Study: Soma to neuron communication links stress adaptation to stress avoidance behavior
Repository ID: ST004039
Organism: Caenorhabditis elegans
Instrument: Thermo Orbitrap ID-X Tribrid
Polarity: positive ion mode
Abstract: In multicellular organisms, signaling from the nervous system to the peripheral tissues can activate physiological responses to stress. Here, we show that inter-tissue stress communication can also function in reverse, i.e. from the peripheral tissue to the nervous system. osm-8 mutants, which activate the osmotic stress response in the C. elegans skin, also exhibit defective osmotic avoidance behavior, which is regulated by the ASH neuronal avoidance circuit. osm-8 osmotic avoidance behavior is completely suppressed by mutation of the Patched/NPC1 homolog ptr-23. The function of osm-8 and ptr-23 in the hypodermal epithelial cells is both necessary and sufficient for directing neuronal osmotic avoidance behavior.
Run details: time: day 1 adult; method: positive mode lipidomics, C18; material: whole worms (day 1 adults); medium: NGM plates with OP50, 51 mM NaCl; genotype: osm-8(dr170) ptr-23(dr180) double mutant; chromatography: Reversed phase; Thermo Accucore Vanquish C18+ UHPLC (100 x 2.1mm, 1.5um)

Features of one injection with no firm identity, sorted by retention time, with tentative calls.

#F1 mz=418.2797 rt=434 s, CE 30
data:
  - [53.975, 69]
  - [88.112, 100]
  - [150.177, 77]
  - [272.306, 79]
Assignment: Ion formula probably C21H40NO7+. Another ion of the same compound would help confirm this. The spectrum may be mixed.

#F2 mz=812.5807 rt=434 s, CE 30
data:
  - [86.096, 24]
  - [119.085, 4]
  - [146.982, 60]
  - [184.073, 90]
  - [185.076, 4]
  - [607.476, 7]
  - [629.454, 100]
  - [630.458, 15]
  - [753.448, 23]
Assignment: Ion formula probably C45H83NO9P+. The spectrum may be mixed.
Fragment ions: 629.454 C35H66O7P+ loss of C10H17NO2; 184.073 C5H15NO4P+; 119.085 C9H11+; 86.096 C5H12N+

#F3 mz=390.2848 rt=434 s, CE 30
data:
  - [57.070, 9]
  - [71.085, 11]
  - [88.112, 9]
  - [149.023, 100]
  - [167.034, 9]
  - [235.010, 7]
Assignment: Ion formula probably C20H40NO6+. Another ion of the same compound would help confirm this. Confidence 0.55. The spectrum may be mixed.
Fragment ions: 167.034 C8H7O4+; 149.023 C8H5O3+; 88.112 C5H14N+; 71.085 C5H11+; 57.070 C4H9+

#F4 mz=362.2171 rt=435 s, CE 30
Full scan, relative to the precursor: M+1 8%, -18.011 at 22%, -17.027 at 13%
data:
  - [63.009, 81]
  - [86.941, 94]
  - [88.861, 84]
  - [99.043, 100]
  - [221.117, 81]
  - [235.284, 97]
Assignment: Ion formula probably C17H32NO7+. This scan alone may not settle the call. Some main peaks are unassigned, so the spectrum may be mixed.

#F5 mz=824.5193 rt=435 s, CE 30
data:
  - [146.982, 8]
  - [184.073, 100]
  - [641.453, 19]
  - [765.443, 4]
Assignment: Ion formula probably C46H76NNaO8P+. Likely class: Glycerophospholipids. This scan alone may not settle the call. Confidence 0.85. The spectrum may be mixed.
Fragment ions: 765.443 C43H67NaO8P+ loss of C3H9N; 146.982 C2H5NaO4P+

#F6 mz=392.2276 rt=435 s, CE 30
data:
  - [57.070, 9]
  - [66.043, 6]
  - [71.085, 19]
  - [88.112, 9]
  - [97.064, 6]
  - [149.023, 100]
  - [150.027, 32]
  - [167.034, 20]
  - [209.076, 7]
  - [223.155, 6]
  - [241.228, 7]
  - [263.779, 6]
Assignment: Ion formula probably C18H34NO8+. This spectrum alone may not be enough to confirm it. Confidence 0.73. The spectrum may be mixed.
Fragment ions: 167.034 C8H7O4+; 149.023 C8H5O3+; 97.064 C6H9O+; 71.085 C5H11+; 57.070 C4H9+

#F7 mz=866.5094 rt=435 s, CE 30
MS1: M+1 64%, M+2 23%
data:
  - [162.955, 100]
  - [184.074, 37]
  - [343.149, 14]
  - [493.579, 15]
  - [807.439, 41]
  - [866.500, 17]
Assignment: Probably PC 40:9, C48H78NO8P, as [M+K]+. Another ion of the same compound would help confirm this. Confidence 0.88.
Fragment ions: 866.500 precursor; 162.955 C2H5KO4P+

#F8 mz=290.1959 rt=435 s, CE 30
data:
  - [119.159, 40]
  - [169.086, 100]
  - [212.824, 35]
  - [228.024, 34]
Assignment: Ion formula probably C14H28NO5+. This scan alone may not settle the call. Some main peaks are unassigned, so the spectrum may be mixed. The spectrum may be mixed.
